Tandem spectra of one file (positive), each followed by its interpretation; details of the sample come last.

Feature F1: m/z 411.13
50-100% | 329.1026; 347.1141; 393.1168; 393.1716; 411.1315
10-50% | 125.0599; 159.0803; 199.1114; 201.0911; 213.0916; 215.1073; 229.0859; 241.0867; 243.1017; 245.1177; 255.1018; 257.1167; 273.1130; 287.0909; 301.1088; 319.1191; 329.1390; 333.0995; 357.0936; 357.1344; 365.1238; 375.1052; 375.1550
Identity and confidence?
Low-mass fragments fit 125.0599 C7H9O2+. Observed at 3.3 min.

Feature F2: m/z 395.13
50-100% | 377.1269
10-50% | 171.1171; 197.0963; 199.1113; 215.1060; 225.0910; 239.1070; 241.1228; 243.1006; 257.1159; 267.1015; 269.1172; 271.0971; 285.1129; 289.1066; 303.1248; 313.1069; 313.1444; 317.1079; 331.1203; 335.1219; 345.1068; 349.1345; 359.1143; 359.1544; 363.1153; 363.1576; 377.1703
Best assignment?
Low-mass fragments fit 171.1171 C13H15+. Observed at 3.4 min.

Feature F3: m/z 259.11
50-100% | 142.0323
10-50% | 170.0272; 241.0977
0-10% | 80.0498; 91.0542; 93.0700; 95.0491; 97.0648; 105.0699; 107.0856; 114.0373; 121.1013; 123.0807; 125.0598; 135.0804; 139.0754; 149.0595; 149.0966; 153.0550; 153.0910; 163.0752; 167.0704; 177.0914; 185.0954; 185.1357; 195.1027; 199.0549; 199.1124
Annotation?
Low-mass fragments fit 153.0550 C8H9O3+, 125.0598 C7H9O2+, 123.0807 C8H11O+, 121.1013 C9H13+, 107.0856 C8H11+, 97.0648 C6H9O+, 95.0491 C6H7O+, 93.0700 C7H9+, 91.0542 C7H7+, 80.0498 C5H6N+. Observed at 3.5 min.

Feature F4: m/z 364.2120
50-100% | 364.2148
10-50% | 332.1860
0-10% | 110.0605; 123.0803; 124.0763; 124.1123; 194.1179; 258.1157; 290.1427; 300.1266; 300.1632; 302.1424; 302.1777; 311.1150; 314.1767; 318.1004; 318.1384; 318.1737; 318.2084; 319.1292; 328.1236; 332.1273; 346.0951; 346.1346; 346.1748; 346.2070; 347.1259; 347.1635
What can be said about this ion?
Low-mass fragments fit 124.1123 C8H14N+, 124.0763 C7H10NO+. Observed at 3.4 min.

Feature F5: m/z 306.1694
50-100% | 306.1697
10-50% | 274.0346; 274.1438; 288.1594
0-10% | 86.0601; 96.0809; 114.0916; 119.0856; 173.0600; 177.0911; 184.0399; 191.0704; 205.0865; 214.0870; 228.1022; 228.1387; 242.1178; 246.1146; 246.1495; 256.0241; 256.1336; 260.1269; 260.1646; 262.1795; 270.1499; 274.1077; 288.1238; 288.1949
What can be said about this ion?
Low-mass fragments fit 119.0856 C9H11+, 114.0916 C6H12NO+, 96.0809 C6H10N+, 86.0601 C4H8NO+. Observed at 3.6 min.

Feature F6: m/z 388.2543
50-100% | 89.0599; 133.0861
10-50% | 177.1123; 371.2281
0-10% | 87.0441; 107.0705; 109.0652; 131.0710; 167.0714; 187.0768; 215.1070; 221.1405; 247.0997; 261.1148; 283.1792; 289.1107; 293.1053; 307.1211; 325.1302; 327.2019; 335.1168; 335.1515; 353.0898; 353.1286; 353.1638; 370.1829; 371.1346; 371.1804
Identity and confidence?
Low-mass fragments fit 89.0599 C4H9O2+, 87.0441 C4H7O2+. Commonly read as 89.0599 (polyethylene glycol unit), though other structures fit. Observed at 3.6 min.

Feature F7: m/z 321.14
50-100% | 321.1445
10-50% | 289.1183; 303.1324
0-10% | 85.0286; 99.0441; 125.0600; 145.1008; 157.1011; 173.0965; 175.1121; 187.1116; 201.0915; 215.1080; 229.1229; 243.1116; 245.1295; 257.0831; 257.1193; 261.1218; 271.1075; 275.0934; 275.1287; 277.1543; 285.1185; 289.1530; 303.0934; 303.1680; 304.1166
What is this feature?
Likely metal adduct ion. (p = 0.56). Observed at 3.4 min.

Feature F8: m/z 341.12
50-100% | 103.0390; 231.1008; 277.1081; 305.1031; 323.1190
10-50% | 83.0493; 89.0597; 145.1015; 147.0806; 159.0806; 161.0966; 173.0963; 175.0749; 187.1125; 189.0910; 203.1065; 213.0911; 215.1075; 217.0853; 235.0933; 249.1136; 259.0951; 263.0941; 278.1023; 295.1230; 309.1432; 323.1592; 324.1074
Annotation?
Reads as calcium adduct ion (CaC14H25N2O3S+). (p = 0.59). Observed at 3.3 min.

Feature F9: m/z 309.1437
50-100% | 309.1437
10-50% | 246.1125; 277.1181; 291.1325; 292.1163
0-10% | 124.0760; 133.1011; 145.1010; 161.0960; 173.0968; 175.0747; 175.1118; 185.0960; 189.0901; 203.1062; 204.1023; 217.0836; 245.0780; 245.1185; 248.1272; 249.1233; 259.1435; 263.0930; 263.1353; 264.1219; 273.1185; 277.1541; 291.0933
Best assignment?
Reads as calcium adduct ion (CaC10H27N3O3S+). (p = 0.60). Observed at 3.5 min.

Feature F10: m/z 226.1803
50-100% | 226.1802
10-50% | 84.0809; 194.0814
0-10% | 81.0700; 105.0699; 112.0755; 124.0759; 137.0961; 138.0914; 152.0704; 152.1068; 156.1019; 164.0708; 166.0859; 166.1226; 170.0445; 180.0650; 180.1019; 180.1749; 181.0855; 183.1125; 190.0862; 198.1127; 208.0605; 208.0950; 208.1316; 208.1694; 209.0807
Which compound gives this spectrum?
Low-mass fragments fit 166.1226 C10H16NO+, 156.1019 C8H14NO2+, 138.0914 C8H12NO+, 137.0961 C9H13O+, 124.0759 C7H10NO+, 112.0755 C6H10NO+, 84.0809 C5H10N+, 81.0700 C6H9+. Commonly read as 84.0809 (lysine or pipecolate immonium), though other structures fit. Observed at 3.4 min.

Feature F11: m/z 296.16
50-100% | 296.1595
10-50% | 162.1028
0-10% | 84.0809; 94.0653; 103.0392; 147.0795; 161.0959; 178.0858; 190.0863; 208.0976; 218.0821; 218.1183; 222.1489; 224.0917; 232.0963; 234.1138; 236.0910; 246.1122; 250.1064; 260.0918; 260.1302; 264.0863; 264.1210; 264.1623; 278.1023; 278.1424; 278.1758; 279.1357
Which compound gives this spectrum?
Low-mass fragments fit 162.1028 C9H12N3+, 103.0392 C4H7O3+, 84.0809 C5H10N+. Observed at 3.5 min.

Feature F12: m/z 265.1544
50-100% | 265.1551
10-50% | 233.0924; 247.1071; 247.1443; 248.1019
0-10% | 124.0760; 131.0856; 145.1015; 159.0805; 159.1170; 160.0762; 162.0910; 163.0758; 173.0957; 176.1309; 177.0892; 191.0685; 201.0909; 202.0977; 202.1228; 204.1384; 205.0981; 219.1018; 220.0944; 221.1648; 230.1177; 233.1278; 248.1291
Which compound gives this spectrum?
Low-mass fragments fit 159.1170 C12H15+, 131.0856 C10H11+, 124.0760 C7H10NO+. Observed at 3.4 min.

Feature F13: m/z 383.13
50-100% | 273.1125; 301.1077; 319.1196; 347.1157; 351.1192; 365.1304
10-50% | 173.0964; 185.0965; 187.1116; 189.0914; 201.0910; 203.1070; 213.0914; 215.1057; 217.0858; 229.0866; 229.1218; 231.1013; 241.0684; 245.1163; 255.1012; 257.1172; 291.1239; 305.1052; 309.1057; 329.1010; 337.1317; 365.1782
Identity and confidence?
Reads as calcium adduct ion (CaC18H28O4Cl+). (p = 0.62). Observed at 3.3 min.

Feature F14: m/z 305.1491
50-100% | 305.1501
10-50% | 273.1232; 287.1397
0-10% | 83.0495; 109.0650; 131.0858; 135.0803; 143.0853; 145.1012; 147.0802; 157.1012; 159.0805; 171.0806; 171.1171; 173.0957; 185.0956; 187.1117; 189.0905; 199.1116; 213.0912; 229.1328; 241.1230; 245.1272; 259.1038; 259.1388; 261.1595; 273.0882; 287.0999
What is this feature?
Low-mass fragments fit 171.1171 C13H15+, 143.0853 C11H11+, 135.0803 C9H11O+, 131.0858 C10H11+, 109.0650 C7H9O+, 83.0495 C5H7O+. Observed at 3.4 min.

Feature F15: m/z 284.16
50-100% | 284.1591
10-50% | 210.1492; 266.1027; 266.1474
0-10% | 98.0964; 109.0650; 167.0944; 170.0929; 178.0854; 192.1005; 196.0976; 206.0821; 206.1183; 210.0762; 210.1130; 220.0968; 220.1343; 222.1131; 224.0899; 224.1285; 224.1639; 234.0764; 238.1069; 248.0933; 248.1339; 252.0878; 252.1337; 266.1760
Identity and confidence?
Low-mass fragments fit 170.0929 C7H12N3O2+, 109.0650 C7H9O+, 98.0964 C6H12N+. Observed at 3.5 min.

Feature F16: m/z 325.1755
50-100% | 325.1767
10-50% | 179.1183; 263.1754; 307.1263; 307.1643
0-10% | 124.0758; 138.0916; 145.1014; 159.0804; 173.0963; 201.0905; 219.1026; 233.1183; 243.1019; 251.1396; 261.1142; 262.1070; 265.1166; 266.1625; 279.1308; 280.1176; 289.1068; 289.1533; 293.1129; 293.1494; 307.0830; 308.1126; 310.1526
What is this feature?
Reads as calcium adduct ion (CaC10H29N4O5+). (p = 0.59). Observed at 3.5 min.

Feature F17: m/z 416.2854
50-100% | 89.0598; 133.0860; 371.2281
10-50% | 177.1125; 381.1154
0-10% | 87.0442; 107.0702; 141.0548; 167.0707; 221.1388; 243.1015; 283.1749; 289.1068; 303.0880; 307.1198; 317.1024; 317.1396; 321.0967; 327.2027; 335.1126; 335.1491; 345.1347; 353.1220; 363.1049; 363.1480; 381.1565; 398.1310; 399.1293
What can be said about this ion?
Low-mass fragments fit 89.0598 C4H9O2+. Commonly read as 89.0598 (polyethylene glycol unit), though other structures fit. Observed at 3.5 min.

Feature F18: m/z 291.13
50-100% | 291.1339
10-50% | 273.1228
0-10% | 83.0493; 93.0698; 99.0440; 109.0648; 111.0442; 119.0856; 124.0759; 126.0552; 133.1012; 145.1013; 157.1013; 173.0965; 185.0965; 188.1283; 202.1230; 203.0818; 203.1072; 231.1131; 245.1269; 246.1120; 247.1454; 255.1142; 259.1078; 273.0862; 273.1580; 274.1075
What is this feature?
Low-mass fragments fit 126.0552 C6H8NO2+, 124.0759 C7H10NO+, 119.0856 C9H11+, 111.0442 C6H7O2+, 109.0648 C7H9O+, 99.0440 C5H7O2+, 93.0698 C7H9+, 83.0493 C5H7O+. Observed at 3.4 min.

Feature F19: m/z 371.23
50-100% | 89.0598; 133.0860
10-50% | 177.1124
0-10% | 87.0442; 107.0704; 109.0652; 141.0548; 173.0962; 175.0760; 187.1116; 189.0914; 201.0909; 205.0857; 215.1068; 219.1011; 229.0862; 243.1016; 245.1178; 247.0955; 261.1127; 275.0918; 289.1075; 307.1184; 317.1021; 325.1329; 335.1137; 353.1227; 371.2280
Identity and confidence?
Low-mass fragments fit 89.0598 C4H9O2+. Commonly read as 89.0598 (polyethylene glycol unit), though other structures fit. Observed at 3.5 min.

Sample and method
Source given for the study: environmental samples
MS platform: Q Exactive
Sample: latitude and longitude as deposited: 34.85 N, 121.45 W; material: seawater dissolved organic matter; method: C18 reverse phase, positive ESI, Q Exactive; extract: PPL solid-phase extraction, methanol elution
Project: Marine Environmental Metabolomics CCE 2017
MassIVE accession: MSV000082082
